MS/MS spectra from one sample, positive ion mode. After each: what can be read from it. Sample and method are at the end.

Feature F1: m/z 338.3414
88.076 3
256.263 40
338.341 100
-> Likely formula C22H43NO ([M+H]+, ion C22H44NO+). Confidence 0.74.
Structure candidates for C22H43NO [M+H]+, most likely first: N-cyclohexylhexadecanamide, CCCCCCCCCCCCCCCC(=O)NC1CCCCC1, p=0.11 | something else, p=0.89
Peak assignments: 88.076 C4H10NO+ | 256.263 C16H34NO+ loss of C6H10 | 338.341 precursor

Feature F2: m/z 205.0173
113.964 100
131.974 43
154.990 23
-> Likely inorganic or metal-containing ion. Confidence 0.80.

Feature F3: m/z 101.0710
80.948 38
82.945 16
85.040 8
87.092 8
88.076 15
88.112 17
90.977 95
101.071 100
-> Ion formula C4H9N2O+; adduct and structure open. This scan alone may not settle the call. Much of the strong signal is not assigned to this ion.

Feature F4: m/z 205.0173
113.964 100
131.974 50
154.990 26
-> Likely inorganic or metal-containing ion. Confidence 0.80.

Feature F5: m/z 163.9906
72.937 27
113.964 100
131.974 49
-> Likely inorganic or metal-containing ion. Confidence 0.80.

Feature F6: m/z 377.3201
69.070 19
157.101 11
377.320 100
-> Ion formula C28H41+; adduct and structure open. This scan alone may not settle the call. Confidence 0.98.
Peak assignments: 69.070 C5H9+ | 157.101 C12H13+ | 377.320 precursor

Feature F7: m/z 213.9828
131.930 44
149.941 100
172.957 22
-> Likely inorganic or metal-containing ion. Confidence 0.80.

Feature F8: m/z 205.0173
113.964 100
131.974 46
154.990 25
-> Likely inorganic or metal-containing ion. Confidence 0.80.

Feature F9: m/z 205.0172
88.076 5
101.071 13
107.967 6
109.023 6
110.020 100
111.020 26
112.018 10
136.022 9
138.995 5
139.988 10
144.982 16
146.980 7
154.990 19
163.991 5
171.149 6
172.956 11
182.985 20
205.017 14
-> Likely inorganic or metal-containing ion. This scan alone may not settle the call. Confidence 0.78.

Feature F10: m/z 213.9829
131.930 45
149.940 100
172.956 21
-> Likely inorganic or metal-containing ion. Confidence 0.80.

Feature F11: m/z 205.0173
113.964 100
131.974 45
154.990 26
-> Likely inorganic or metal-containing ion. Confidence 0.80.

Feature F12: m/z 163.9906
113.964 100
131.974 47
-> Likely inorganic or metal-containing ion. This scan alone may not settle the call. Confidence 0.78.

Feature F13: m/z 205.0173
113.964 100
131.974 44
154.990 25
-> Likely inorganic or metal-containing ion. Confidence 0.80.

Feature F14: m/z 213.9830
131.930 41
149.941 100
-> Likely inorganic or metal-containing ion. This scan alone may not settle the call. Confidence 0.78.

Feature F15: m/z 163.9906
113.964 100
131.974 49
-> Likely inorganic or metal-containing ion. This scan alone may not settle the call. Confidence 0.78.

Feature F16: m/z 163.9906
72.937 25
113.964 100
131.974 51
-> Likely inorganic or metal-containing ion. Confidence 0.80.

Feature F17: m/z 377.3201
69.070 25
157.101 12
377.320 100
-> Ion formula C28H41+; adduct and structure open. This scan alone may not settle the call. Confidence 0.98.
Peak assignments: 69.070 C5H9+ | 157.101 C12H13+ | 377.320 precursor

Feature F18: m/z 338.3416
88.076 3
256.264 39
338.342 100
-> Likely formula C22H43NO ([M+H]+, ion C22H44NO+). Confidence 0.74.
Structure candidates for C22H43NO [M+H]+, most likely first: N-cyclohexylhexadecanamide, CCCCCCCCCCCCCCCC(=O)NC1CCCCC1, p=0.11 | something else, p=0.89
Peak assignments: 88.076 C4H10NO+ | 256.264 C16H34NO+ loss of C6H10 | 338.342 precursor

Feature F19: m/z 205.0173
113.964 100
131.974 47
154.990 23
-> Likely inorganic or metal-containing ion. Confidence 0.80.

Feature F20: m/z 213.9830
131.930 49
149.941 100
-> Likely inorganic or metal-containing ion. This scan alone may not settle the call. Confidence 0.78.

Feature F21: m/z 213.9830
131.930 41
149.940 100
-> Likely inorganic or metal-containing ion. This scan alone may not settle the call. Confidence 0.78.

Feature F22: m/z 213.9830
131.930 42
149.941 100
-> Likely inorganic or metal-containing ion. This scan alone may not settle the call. Confidence 0.78.

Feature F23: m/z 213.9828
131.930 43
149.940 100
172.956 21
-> Likely inorganic or metal-containing ion. Confidence 0.80.

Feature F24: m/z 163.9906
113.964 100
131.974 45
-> Likely inorganic or metal-containing ion. This scan alone may not settle the call. Confidence 0.78.

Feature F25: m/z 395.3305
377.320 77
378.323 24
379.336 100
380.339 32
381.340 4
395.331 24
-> Ion formula C28H43O+; adduct and structure open.
